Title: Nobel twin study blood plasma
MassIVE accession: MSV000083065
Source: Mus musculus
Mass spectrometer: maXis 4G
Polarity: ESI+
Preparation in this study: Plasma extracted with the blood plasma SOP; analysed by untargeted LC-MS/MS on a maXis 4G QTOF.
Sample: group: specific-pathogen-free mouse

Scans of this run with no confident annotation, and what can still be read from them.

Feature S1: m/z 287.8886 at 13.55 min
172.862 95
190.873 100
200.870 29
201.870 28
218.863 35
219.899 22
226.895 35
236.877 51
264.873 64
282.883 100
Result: Reads as inorganic or metal-containing ion. Estimated probability 0.65.

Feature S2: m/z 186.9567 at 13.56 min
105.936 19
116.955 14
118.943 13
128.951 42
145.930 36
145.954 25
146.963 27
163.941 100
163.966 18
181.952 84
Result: Reads as inorganic or metal-containing ion. Estimated probability 0.80.

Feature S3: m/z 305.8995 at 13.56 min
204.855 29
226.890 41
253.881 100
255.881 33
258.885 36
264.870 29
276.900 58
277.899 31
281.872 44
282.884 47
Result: Reads as inorganic or metal-containing ion. Estimated probability 0.65.

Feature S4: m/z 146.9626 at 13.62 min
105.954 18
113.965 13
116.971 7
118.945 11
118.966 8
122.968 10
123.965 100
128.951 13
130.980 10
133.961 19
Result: Reads as inorganic or metal-containing ion. Estimated probability 0.65.

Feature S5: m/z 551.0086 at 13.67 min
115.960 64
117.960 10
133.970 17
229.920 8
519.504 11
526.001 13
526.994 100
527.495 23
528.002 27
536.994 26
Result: Reads as inorganic or metal-containing ion. Estimated probability 0.65.

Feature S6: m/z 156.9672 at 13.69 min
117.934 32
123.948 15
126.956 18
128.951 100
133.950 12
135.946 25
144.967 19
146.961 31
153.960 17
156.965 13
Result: Reads as inorganic or metal-containing ion. Estimated probability 0.65.

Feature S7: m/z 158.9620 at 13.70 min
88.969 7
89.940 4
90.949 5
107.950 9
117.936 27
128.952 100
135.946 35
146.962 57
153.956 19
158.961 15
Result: Reads as inorganic or metal-containing ion. Estimated probability 0.80.

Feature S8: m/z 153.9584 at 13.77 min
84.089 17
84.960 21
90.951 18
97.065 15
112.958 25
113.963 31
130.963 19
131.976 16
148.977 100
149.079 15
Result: Reads as inorganic or metal-containing ion. Estimated probability 0.65.

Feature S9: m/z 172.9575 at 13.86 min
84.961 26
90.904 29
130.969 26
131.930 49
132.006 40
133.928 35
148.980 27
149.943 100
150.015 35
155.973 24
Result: Reads as inorganic or metal-containing ion. Estimated probability 0.65.

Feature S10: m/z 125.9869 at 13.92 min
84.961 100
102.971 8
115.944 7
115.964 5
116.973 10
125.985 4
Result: Reads as inorganic or metal-containing ion. Estimated probability 0.80.

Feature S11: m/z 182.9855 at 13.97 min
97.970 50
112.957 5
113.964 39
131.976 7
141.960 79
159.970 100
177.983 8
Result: Reads as inorganic or metal-containing ion. Estimated probability 0.80.

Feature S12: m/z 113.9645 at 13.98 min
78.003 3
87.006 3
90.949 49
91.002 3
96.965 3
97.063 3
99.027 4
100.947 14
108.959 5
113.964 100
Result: Reads as inorganic or metal-containing ion. Estimated probability 0.80.

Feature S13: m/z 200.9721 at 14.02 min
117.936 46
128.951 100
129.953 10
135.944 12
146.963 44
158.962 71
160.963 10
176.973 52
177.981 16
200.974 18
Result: Reads as inorganic or metal-containing ion. Estimated probability 0.80.

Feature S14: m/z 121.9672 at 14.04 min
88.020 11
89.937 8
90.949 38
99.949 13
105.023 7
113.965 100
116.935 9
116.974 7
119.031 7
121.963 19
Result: Reads as inorganic or metal-containing ion. Estimated probability 0.80.

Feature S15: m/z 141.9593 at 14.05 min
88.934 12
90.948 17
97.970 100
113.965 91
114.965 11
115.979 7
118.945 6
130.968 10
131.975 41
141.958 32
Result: Reads as inorganic or metal-containing ion. Estimated probability 0.80.
